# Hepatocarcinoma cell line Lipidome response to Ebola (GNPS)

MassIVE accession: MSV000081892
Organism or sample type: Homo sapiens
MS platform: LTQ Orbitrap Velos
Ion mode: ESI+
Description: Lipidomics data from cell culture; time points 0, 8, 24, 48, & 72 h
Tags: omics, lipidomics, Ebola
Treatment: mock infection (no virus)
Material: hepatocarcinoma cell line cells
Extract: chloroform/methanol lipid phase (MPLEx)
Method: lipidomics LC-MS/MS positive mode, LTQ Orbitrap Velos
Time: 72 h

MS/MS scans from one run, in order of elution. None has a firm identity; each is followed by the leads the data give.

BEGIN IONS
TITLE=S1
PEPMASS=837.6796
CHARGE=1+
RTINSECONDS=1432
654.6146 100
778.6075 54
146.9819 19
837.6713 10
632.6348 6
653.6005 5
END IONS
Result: Likely the lipid SM 42:1;O2 (C47H95N2O6P, [M+Na]+).
Peaks:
m/z 778.6075 C44H86NNaO6P+
m/z 654.6146 C42H81NNaO2+
m/z 632.6348 C42H82NO2+
m/z 146.9819 C2H5NaO4P+

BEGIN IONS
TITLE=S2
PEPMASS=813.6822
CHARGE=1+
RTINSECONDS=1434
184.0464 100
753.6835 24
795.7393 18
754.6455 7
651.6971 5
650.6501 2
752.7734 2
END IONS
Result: Ion formula probably C47H94N2O6P+. This scan alone may not settle the call.

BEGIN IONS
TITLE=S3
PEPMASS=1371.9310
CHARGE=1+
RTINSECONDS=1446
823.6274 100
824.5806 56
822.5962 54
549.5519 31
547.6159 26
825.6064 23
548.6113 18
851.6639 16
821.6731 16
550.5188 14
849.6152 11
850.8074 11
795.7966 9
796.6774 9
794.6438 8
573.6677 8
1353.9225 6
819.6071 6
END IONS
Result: Ion formula probably C75H137O17P2+. Another ion of the same compound would help confirm this. Much of the strong signal is not assigned to this ion.

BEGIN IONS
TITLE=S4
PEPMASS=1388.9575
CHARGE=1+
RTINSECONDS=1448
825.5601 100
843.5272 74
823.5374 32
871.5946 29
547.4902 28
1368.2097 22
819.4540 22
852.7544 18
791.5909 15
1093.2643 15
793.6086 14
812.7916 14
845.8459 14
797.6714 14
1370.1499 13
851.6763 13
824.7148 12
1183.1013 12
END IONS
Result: Ion formula probably C75H140NO17P2+. Another ion of the same compound would help confirm this. Much of the strong signal is not assigned to this ion.

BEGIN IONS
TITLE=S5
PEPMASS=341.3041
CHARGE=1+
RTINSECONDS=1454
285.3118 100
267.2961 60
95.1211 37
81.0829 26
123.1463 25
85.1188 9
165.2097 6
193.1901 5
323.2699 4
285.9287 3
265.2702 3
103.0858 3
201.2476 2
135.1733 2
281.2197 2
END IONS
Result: Ion formula C21H41O3+; adduct and structure open. This scan alone may not settle the call. Much of the strong signal is not assigned to this ion.

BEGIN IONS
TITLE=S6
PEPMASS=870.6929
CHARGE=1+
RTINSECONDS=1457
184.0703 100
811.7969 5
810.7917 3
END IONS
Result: Ion formula probably C50H97NO8P+. This scan alone may not settle the call.

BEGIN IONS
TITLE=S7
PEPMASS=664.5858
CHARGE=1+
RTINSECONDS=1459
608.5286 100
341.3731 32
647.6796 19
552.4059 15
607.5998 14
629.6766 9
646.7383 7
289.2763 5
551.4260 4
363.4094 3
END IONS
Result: Reads as inorganic or metal-containing ion.

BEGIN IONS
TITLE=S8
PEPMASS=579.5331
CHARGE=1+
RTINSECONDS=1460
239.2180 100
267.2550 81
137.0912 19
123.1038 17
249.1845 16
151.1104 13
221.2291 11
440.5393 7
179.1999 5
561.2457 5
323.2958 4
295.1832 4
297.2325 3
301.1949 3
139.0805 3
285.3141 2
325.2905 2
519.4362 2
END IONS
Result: Ion formula C37H71O4+; adduct and structure open. This scan alone may not settle the call.
